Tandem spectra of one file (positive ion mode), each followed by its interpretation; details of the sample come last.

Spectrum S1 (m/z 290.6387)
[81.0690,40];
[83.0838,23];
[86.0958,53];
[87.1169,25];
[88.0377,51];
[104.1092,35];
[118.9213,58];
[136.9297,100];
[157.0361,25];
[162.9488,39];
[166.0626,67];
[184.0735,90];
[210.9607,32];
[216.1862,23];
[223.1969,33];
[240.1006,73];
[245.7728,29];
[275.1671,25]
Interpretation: By mass alone: 88.0377 C3H6NO2+, 87.1169 C6H15+, 86.0958 C5H12N+, 83.0838 C6H11+, 81.0690 C6H9+. Formula: undetermined. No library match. Observed at 471 s.

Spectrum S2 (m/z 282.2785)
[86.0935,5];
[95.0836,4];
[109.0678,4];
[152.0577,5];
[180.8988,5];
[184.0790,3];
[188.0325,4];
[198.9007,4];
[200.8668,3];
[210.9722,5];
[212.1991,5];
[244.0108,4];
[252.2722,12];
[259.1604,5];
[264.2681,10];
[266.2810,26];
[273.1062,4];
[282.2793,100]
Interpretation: Ion C18H36NO+, likely [M+H]+ of C18H35NO; structure open. Observed at 472 s.

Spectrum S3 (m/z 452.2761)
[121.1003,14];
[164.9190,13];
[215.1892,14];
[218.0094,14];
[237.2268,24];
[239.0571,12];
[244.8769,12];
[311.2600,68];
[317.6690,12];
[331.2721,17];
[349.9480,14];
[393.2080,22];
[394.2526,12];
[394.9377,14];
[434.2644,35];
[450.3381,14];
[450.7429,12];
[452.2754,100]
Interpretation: Tentative composition C21H43NO7P+. Observed at 478 s.

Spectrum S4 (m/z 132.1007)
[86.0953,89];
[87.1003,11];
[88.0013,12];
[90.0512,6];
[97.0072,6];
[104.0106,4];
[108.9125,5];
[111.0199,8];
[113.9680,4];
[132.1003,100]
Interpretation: Ion C6H14NO2+, likely [M+H]+ of C6H13NO2; structure open. Class: Carboxylic acids and derivatives. A better scan would help confirm this. (p = 0.91). Observed at 479 s.
Chance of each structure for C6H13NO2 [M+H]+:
Leucine, CC(C)CC(N)C(=O)O: 47%
Isoleucine, CCC(C)C(N)C(=O)O: 6%
not listed: 47%
Assigned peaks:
132.1003 = C6H14NO2+ (precursor)
86.0953 = C5H12N+ loss of CH2O2

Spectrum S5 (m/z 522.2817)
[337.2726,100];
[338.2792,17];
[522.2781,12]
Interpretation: Tentatively the lipid LPS 18:2 (C24H44NO9P, [M+H]+). (p = 0.56). Observed at 480 s.
Assigned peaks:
522.2781 = C24H45NO9P+ (precursor)
338.2792 = C17H41NO3P+ loss of C7H4O6
337.2726 = C21H37O3+ loss of C3H8NO6P

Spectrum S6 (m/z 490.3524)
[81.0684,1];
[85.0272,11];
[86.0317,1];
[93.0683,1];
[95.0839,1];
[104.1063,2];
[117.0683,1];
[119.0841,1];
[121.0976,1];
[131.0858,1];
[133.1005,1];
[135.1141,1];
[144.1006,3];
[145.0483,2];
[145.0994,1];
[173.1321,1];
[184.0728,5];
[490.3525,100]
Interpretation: Tentative formulas, best first: C29H48NO5+ (score 0.70, explains 88%). Assuming C29H48NO5+: peaks explained: 173.1321 C13H17+, 145.0994 C11H13+, 145.0483 C6H9O4+, 144.1006 C7H14NO2+, 133.1005 C10H13+, 131.0858 C10H11+, 119.0841 C9H11+, 117.0683 C9H9+, 104.1063 C5H14NO+, 95.0839 C7H11+, 93.0683 C7H9+, 85.0272 C4H5O2+, 81.0684 C6H9+. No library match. Observed at 480 s.

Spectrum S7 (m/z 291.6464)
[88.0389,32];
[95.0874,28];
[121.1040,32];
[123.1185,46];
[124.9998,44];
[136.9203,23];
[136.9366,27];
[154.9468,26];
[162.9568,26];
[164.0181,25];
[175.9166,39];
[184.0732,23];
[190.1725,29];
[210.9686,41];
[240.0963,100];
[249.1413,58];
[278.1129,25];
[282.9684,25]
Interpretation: By mass alone: 88.0389 C3H6NO2+. Formula: undetermined. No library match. Observed at 488 s.

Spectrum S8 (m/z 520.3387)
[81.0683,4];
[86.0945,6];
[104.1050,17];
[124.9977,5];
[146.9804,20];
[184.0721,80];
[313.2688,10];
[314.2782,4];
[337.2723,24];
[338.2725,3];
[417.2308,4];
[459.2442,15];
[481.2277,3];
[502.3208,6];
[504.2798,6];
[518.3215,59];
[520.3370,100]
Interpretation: Ion C26H51NO7P+, likely [M+H]+ of C26H50NO7P; structure open. Class: Glycerophospholipids. (p = 0.79). Observed at 499 s.
Assigned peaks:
520.3370 = C26H51NO7P+ (precursor)
337.2723 = C21H37O3+ loss of C5H14NO4P
184.0721 = C5H15NO4P+
124.9977 = C2H6O4P+
104.1050 = C5H14NO+
86.0945 = C5H12N+
81.0683 = C6H9+

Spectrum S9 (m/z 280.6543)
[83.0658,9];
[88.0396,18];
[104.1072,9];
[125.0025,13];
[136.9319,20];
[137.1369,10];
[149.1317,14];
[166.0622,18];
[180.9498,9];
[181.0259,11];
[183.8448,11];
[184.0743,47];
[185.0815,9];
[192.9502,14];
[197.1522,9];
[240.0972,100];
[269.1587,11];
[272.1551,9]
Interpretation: Reads as inorganic or metal-containing ion. A better scan would help confirm this. (p = 0.73). Observed at 511 s.

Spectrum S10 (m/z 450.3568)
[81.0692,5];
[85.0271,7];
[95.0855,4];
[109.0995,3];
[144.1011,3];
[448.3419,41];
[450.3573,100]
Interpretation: Tentative composition C27H48NO4+. Observed at 513 s.

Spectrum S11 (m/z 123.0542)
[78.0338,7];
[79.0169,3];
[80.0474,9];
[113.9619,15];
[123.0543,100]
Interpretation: Tentative composition C6H7N2O+. A better scan would help confirm this. Observed at 514 s.

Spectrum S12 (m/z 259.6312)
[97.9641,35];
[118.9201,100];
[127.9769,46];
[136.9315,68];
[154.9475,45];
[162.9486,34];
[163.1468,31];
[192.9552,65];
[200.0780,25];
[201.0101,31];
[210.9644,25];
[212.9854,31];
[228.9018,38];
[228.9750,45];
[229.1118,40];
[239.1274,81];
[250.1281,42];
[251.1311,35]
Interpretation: Reads as inorganic or metal-containing ion. A better scan would help confirm this. (p = 0.78). Observed at 517 s.

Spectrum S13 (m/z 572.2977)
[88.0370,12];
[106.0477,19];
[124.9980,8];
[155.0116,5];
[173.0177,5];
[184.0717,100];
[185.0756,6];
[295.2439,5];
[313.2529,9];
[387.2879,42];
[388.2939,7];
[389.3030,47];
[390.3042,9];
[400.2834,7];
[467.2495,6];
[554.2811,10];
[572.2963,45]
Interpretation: Ion C28H47NO9P+, likely [M+H]+ of C28H46NO9P; structure open. Class: Glycerophospholipids. (p = 0.87). Observed at 519 s.
Assigned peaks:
572.2963 = C28H47NO9P+ (precursor)
554.2811 = C28H45NO8P+ loss of H2O
467.2495 = C25H40O6P+ loss of C3H7NO3
400.2834 = C25H38NO3+ loss of C3H9O6P
389.3030 = C25H41O3+ loss of C3H6NO6P
387.2879 = C25H39O3+ loss of C3H8NO6P
313.2529 = C22H33O+
184.0717 = C5H15NO4P+
124.9980 = C2H6O4P+

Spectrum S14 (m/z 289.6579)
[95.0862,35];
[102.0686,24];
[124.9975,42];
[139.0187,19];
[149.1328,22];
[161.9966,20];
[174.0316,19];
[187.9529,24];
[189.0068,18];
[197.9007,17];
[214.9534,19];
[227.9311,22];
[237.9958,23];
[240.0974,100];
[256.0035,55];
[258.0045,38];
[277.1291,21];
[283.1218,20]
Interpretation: Formula: undetermined. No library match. Observed at 520 s.

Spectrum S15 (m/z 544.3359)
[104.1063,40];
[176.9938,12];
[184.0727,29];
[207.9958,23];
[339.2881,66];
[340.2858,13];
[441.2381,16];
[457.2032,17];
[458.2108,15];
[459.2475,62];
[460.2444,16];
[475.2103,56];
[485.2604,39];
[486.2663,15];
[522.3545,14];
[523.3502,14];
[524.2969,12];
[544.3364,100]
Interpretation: Ion C26H52NNaO7P+, likely [M+Na]+ of C26H52NO7P; structure open. Class: Glycerophospholipids. (p = 0.75). Observed at 521 s.
Assigned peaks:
544.3364 = C26H52NNaO7P+ (precursor)
485.2604 = C23H43NaO7P+ loss of C3H9N
339.2881 = C21H39O3+
207.9958 = C3H8NNaO6P+
104.1063 = C5H14NO+

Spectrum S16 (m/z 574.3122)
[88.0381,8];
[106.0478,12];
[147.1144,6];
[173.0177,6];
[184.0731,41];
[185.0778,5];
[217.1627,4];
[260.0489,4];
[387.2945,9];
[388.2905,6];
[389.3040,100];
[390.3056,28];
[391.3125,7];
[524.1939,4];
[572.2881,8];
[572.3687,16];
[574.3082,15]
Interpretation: Probably LPS 22:4, C28H48NO9P, as [M+H]+. (p = 0.75). Observed at 522 s.
Assigned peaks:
574.3082 = C28H49NO9P+ (precursor)
389.3040 = C25H41O3+ loss of C3H8NO6P
106.0478 = C3H8NO3+
88.0381 = C3H6NO2+

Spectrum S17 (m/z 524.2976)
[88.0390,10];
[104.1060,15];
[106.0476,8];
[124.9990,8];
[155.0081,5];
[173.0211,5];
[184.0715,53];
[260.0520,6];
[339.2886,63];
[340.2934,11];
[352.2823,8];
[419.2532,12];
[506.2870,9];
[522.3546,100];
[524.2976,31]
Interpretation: Composition C24H47NO9P+; not identified further. Class: Glycerophospholipids. (p = 1.00). Observed at 526 s.
Assigned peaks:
524.2976 = C24H47NO9P+ (precursor)
506.2870 = C24H45NO8P+ loss of H2O
419.2532 = C21H40O6P+ loss of C3H7NO3
352.2823 = C21H38NO3+ loss of C3H9O6P
339.2886 = C21H39O3+ loss of C3H8NO6P
184.0715 = C5H15NO4P+
155.0081 = C3H8O5P+
124.9990 = C2H6O4P+
104.1060 = C5H14NO+
88.0390 = C3H6NO2+

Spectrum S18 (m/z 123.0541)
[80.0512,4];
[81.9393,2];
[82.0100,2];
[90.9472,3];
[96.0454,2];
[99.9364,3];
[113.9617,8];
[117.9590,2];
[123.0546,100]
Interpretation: Composition C6H7N2O+; not identified further. A better scan would help confirm this. Observed at 534 s.

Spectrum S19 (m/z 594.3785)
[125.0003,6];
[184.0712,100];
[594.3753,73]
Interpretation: Tentatively the lipid PC 21:1;O (C29H56NO9P, [M+H]+). (p = 0.51). Observed at 536 s.
Assigned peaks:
594.3753 = C29H57NO9P+ (precursor)
184.0712 = C5H15NO4P+
125.0003 = C2H6O4P+

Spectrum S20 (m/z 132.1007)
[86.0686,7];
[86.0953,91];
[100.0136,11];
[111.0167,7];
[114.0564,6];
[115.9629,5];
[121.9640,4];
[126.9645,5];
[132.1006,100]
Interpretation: Ion C6H14NO2+, likely [M+H]+ of C6H13NO2; structure open. Class: Carboxylic acids and derivatives. A better scan would help confirm this. (p = 0.88). Observed at 538 s.
Chance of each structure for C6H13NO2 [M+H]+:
Isoleucine, CCC(C)C(N)C(=O)O: 25%
Leucine, CC(C)CC(N)C(=O)O: 4%
not listed: 71%
Assigned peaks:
132.1006 = C6H14NO2+ (precursor)
86.0953 = C5H12N+ loss of CH2O2

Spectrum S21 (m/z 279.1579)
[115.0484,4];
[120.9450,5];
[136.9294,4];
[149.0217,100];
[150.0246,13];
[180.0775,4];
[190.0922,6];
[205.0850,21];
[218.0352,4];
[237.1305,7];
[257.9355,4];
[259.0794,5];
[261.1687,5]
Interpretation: [M+H]+ of C16H22O4; a weak lead is Dibutyl phthalate, CCCCOC(=O)c1ccccc1C(=O)OCCCC or something close to it. Class: Benzene and substituted derivatives. (p = 0.68). Observed at 540 s.
Chance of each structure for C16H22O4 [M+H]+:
Dibutyl phthalate, CCCCOC(=O)c1ccccc1C(=O)OCCCC: 26%
Butyl isobutyl phthalate, CCCCOC(=O)c1ccccc1C(=O)OCC(C)C: 13%
not listed: 61%
Assigned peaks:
205.0850 = C12H13O3+ loss of C4H10O
149.0217 = C8H5O3+ loss of C8H18O

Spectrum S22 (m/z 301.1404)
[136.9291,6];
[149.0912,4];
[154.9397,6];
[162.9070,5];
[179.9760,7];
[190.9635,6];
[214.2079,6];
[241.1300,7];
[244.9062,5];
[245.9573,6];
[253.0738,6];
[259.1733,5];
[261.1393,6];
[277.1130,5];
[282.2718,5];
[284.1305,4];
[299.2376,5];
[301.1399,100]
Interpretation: Composition C16H22NaO4+; not identified further. Another ion of the same compound would help confirm this. Observed at 541 s.

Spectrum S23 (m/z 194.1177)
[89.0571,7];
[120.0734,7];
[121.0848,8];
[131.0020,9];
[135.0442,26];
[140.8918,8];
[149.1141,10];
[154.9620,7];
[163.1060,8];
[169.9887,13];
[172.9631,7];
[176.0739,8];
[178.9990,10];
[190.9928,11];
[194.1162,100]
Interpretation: Tentative composition C11H16NO2+. A better scan would help confirm this. Observed at 541 s.

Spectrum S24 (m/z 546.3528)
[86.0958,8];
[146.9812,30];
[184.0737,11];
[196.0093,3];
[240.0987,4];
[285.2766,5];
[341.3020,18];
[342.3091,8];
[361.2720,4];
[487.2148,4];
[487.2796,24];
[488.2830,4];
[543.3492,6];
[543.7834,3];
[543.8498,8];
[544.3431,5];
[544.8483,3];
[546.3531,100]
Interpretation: Tentatively the lipid LPC 18:0 or its isomer PC O-18:0 (C26H54NO7P, [M+Na]+). (p = 0.58). Observed at 545 s.
Assigned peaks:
546.3531 = C26H54NNaO7P+ (precursor)
487.2796 = C23H45NaO7P+ loss of C3H9N
361.2720 = C23H37O3+ loss of C3H17NNaO4P
341.3020 = C21H41O3+
285.2766 = C18H37O2+
184.0737 = C12H10NO+
146.9812 = C2H5NaO4P+
86.0958 = C5H12N+

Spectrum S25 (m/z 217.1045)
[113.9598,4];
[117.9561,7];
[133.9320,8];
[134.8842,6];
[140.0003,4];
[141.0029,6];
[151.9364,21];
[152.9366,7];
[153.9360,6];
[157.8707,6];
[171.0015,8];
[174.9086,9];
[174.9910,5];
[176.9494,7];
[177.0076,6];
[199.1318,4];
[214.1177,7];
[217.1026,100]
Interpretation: Reads as inorganic or metal-containing ion. A better scan would help confirm this. (p = 0.78). Observed at 546 s.

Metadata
Source: Mus musculus
Mass spectrometer: maXis
Preparation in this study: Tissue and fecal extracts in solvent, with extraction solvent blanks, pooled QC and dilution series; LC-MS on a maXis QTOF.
Data set: CalTech murine model autism study
Keywords: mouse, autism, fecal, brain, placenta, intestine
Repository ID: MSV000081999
